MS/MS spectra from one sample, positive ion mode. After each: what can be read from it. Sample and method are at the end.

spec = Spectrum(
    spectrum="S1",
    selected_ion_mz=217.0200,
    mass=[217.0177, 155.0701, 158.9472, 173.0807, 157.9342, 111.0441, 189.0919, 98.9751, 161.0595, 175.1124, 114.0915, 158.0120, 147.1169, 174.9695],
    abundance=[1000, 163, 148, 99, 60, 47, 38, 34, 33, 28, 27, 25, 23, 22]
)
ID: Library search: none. Formula: undetermined. RT = 5242 s

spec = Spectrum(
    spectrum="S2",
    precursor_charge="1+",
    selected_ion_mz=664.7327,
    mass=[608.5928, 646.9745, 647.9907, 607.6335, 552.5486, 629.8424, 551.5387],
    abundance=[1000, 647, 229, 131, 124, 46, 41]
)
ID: Likely inorganic or metal-containing ion. RT = 5245 s

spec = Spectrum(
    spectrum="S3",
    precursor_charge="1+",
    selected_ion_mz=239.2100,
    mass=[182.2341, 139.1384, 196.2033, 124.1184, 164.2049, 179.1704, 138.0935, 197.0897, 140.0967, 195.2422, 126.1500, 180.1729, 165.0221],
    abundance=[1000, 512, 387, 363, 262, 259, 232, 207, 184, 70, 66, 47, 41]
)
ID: Ion formula C14H27N2O+; adduct and structure open. A better scan would help confirm this. Some main peaks are unassigned, so the spectrum may be mixed. RT = 5246 s

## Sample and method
Species: Homo sapiens
Acquired on: LTQ Orbitrap Velos
Preparation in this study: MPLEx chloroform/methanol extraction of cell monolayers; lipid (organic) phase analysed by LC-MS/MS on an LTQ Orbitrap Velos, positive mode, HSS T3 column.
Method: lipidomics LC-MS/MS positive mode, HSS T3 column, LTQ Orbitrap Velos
Material: primary human airway epithelial cells
Time: 36 h
Treatment: icMERS-CoV infection
Dataset: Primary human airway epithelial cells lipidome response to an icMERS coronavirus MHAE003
